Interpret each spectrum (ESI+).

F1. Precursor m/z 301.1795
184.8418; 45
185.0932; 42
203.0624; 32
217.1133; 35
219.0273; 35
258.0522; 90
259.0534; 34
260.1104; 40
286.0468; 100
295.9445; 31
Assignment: Composition C19H25O3+; not identified further. A better scan would help confirm this. RT 4.3 min.

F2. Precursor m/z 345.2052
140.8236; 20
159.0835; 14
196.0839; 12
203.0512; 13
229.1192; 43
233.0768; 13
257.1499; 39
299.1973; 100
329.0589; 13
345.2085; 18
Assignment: Likely formula C21H28O4 ([M+H]+, ion C21H29O4+). RT 4.5 min.

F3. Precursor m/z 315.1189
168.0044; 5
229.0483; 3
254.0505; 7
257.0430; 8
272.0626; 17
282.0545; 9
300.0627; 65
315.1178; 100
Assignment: Best ion formula, uncertain: C16H20NaO5+. Another ion of the same compound would help confirm this. RT 4.5 min.

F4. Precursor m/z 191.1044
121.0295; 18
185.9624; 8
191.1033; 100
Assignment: Best ion formula, uncertain: C10H16NaO2+. A better scan would help confirm this. RT 4.5 min.

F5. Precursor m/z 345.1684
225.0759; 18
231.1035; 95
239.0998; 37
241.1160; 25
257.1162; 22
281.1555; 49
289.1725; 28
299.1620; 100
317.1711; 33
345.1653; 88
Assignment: Mass differences fit CH2O2 to 299.1620. RT 4.6 min.

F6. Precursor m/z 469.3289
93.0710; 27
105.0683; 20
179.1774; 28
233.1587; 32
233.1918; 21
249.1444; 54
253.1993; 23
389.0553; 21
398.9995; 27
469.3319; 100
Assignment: Best ion formula, uncertain: C30H45O4+. A better scan would help confirm this. Much of the strong signal is not assigned to this ion. RT 4.6 min.

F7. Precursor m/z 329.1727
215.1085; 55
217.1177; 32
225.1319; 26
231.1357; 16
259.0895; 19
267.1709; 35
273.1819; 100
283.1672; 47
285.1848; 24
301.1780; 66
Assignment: Mass differences fit CO to 301.1780, CH2O2 to 283.1672. RT 4.6 min.

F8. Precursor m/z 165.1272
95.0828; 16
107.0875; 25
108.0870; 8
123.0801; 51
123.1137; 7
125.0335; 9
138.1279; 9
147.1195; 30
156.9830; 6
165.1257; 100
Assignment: Likely formula C11H16O ([M+H]+, ion C11H17O+). RT 4.6 min.

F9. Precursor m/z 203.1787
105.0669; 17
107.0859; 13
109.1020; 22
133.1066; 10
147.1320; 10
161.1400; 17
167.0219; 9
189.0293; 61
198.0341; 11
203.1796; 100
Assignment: Composition C15H23+; not identified further. A better scan would help confirm this. RT 4.6 min.

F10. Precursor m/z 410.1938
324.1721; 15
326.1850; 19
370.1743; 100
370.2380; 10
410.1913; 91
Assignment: Best ion formula, uncertain: C22H29NNaO5+. Another ion of the same compound would help confirm this. RT 4.7 min.

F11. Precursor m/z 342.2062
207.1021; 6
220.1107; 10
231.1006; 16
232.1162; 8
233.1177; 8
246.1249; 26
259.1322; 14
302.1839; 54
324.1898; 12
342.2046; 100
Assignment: Best ion formula, uncertain: C21H28NO3+. RT 4.7 min.

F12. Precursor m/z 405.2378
123.1184; 6
203.0737; 6
233.1176; 9 C14H17O3+
246.1194; 15
274.1405; 9
287.1556; 7
302.1886; 33 C19H26O3+•
324.1973; 8
342.2052; 100 C21H28NO3+ loss of CH5NO2
388.2153; 7
Assignment: Best ion formula, uncertain: C22H33N2O5+. RT 4.7 min.

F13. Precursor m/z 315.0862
167.0320; 2
243.0620; 3
257.0433; 3 C14H9O5+ loss of C3H6O
271.0565; 2
272.0666; 26 C15H12O5+•
300.0623; 32 C16H12O6+•
315.0863; 100 C17H15O6+ precursor
Assignment: Tentatively Pilloin, COc1cc(O)c2c(=O)cc(-c3ccc(OC)c(O)c3)oc2c1 (C17H14O6, [M+H]+). Class: Flavonoids. RT 4.7 min.
Ranked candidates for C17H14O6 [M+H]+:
Pilloin, COc1cc(O)c2c(=O)cc(-c3ccc(OC)c(O)c3)oc2c1 70%
Velutin, COc1cc(O)c2c(=O)cc(-c3ccc(O)c(OC)c3)oc2c1 8%
something else 22%

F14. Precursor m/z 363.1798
190.0950; 6
231.1070; 12
232.1074; 17 C14H16O3+•
244.1114; 16
257.1309; 13
281.1539; 9 C19H21O2+ loss of CH6O4
300.1711; 100 C19H24O3+•
318.1801; 7
329.1751; 11
363.1821; 40 C20H27O6+ precursor
Assignment: Likely formula C20H26O6 ([M+H]+, ion C20H27O6+). RT 4.8 min.
Ranked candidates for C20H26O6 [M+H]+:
CC(C)c1cc2c(c(O)c1O)C1(C(=O)O)CCCC(C)(C)C1C(=O)C2O 14%
CC(C)c1cc(O)c2c(c1O)C(O)C(=O)C1C(C)(C)CCCC21C(=O)O 12%
something else 74%

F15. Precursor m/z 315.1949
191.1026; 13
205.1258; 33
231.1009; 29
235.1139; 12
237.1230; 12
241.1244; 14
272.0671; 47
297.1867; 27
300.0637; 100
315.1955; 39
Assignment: Best ion formula, uncertain: C20H27O3+. RT 4.8 min.

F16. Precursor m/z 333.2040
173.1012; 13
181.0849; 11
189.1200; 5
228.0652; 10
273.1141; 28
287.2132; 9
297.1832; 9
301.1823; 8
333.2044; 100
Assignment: Best ion formula, uncertain: C20H29O4+. A better scan would help confirm this. RT 4.9 min.

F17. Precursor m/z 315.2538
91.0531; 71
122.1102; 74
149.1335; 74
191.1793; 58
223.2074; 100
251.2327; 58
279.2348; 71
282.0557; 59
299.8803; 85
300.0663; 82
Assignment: Best ion formula, uncertain: C18H35O4+. A better scan would help confirm this. RT 4.9 min.

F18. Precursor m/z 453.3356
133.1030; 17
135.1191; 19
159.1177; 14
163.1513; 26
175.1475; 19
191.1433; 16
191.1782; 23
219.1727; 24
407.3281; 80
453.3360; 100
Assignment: Composition C30H45O3+; not identified further. RT 4.9 min.

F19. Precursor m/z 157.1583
81.9609; 8
83.0863; 100 C6H11+ loss of C4H10O
97.1012; 12 C7H13+ loss of C3H8O
102.0039; 10
113.1468; 6
115.9596; 6
139.0457; 6
151.9752; 8
157.1612; 41
Assignment: Tentatively Menthol(-), CC1CCC(C(C)C)C(O)C1 (C10H20O, [M+H]+). RT 5.0 min.
Ranked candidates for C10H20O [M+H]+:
Menthol(-), CC1CCC(C(C)C)C(O)C1 56%
3-ethyl-4,5-dimethylcyclohexan-1-ol, CCC1CC(O)CC(C)C1C 3%
something else 41%

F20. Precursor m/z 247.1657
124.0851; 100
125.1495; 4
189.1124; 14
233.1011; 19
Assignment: Best ion formula, uncertain: C12H19N6+. A better scan would help confirm this. Much of the strong signal is not assigned to this ion. RT 5.1 min.

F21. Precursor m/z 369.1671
253.1935; 19
325.1752; 40 C19H26NaO3+ loss of CO2
325.2046; 5
341.1662; 6
369.1648; 100 C20H26NaO5+ precursor
Assignment: Best ion formula, uncertain: C20H26NaO5+. RT 5.1 min.

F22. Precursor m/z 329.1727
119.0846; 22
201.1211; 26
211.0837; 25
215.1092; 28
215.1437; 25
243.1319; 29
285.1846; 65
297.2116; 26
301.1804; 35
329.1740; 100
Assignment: Best ion formula, uncertain: C20H25O4+. Another ion of the same compound would help confirm this. RT 5.1 min.

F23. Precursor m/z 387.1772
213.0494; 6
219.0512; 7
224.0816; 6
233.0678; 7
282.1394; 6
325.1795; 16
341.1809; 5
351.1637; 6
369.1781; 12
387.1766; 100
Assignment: Best ion formula, uncertain: C20H28NaO6+. A better scan would help confirm this. RT 5.1 min.

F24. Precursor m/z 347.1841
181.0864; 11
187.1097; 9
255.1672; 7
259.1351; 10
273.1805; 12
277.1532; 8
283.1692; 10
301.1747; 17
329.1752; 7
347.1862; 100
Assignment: Likely formula C20H26O5 ([M+H]+, ion C20H27O5+). RT 5.1 min.

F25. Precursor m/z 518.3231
99.0026; 14
124.9961; 20
151.0356; 13
174.9847; 5
184.0735; 100 C5H15NO4P+
264.0756; 20
277.1426; 20 C16H21O4+
518.3275; 22 C26H49NO7P+ precursor
Assignment: Probably LPC 18:3, C26H48NO7P, as [M+H]+. RT 5.2 min.

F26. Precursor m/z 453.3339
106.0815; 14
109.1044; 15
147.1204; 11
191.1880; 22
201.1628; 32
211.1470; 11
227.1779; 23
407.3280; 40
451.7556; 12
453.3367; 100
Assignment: Best ion formula, uncertain: C30H45O3+. A better scan would help confirm this. RT 5.4 min.

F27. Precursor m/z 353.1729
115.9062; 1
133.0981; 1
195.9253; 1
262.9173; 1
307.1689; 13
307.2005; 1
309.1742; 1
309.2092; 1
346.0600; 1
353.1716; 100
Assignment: Best ion formula, uncertain: C20H26NaO4+. A better scan would help confirm this. RT 5.4 min.

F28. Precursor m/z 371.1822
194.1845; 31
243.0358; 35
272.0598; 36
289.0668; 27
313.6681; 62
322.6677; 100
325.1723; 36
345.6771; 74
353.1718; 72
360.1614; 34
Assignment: Best ion formula, uncertain: C20H28NaO5+. A better scan would help confirm this. Much of the strong signal is not assigned to this ion. RT 5.4 min.

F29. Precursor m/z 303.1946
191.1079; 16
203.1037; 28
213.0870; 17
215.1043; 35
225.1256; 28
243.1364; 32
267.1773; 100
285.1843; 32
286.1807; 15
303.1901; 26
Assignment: Likely formula C19H26O3 ([M+H]+, ion C19H27O3+). RT 5.5 min.

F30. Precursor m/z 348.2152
173.0597; 9 C11H9O2+
191.1039; 8
215.1067; 38 C14H15O2+
225.1257; 12
229.1233; 13
243.1370; 15 C16H19O2+
267.1721; 26 C19H23O+ loss of CH7NO3
285.1837; 100 C19H25O2+ loss of CH5NO2
303.1934; 14 C19H27O3+ loss of CH3NO
331.1910; 78 C20H27O4+ loss of NH3
Assignment: Likely Carnosol, CC(C)c1cc2c(c(O)c1O)C13CCCC(C)(C)C1CC2OC3=O or a close isomer (C20H26O4, [M+NH4]+). RT 5.5 min.
Ranked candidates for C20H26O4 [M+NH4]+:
Carnosol, CC(C)c1cc2c(c(O)c1O)C13CCCC(C)(C)C1CC2OC3=O 49%
CC(C)c1cc(O)c2c(c1O)C1CC3C(C)(C)CCCC23C(=O)O1 12%
CC(C)c1c(O)cc2c(c1O)C1CC3C(C)(C)CCCC23C(=O)O1 5%
something else 34%

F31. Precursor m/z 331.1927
191.1056; 15 C12H15O2+
197.0969; 11
215.1063; 39 C14H15O2+
225.1265; 11 C16H17O+
229.1210; 10 C15H17O2+
243.1355; 16
267.1743; 35 C19H23O+ loss of CH2O2 + H2O
285.1848; 100 C19H25O2+ loss of CH2O2
303.1962; 17 C19H27O3+ loss of CO
331.1897; 91 C20H27O4+ precursor
Assignment: Tentatively Carnosol, CC(C)c1cc2c(c(O)c1O)C13CCCC(C)(C)C1CC2OC3=O or a related isomer (C20H26O4, [M+H]+). RT 5.6 min.
Ranked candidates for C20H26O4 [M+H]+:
Carnosol, CC(C)c1cc2c(c(O)c1O)C13CCCC(C)(C)C1CC2OC3=O 27%
CC(C)c1cc(O)c2c(c1O)C1CC3C(C)(C)CCCC23C(=O)O1 6%
CC(C)c1cc2c(c(O)c1O)C1C3CCC(C)(C)C1CC2OC3=O 5%
CC(C)c1cc2c(c(O)c1O)C1(C(=O)O)CCCC3(C)CC31CC2 4%
something else 58%

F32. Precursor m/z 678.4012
191.1116; 6
203.1005; 8
215.1045; 15
229.1299; 7
267.1747; 30 C19H23O+
285.1844; 84 C19H25O2+
303.1977; 16 C22H25N+•
331.1883; 100 C20H27O4+
332.1925; 6
348.2148; 30 C20H30NO4+
Assignment: Likely formula C20H26O4 ([2M+NH4]+, ion C40H56NO8+). Another ion of the same compound would help confirm this. RT 5.6 min.

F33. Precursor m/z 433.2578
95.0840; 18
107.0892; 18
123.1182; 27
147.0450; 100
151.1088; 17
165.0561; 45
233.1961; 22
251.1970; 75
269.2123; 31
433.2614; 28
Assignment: Best ion formula, uncertain: C25H37O6+. A better scan would help confirm this. RT 5.6 min.

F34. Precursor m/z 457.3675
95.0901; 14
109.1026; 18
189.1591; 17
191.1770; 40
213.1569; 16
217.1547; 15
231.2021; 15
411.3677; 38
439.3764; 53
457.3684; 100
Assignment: Likely formula C30H48O3 ([M+H]+, ion C30H49O3+). Much of the strong signal is not assigned to this ion. RT 5.7 min.

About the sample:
Source: Rosmarinus officinalis
Acquired on: Maxis II qTOF
Study design: 3D molecular cartography of a rosemary plant, mapping metabolite distribution across plant zones and organs (leaf, stem, flower). Samples were taken from numbered zones of one plant, with solvent blanks included.
Sample: setting: plant zone 3; material: leaf; method: Maxis II qTOF
Title: Rosmarinus officinalis - Rosemary plant - 3D molecular cartography
Tags: Rosmary, 3d molecular cartography
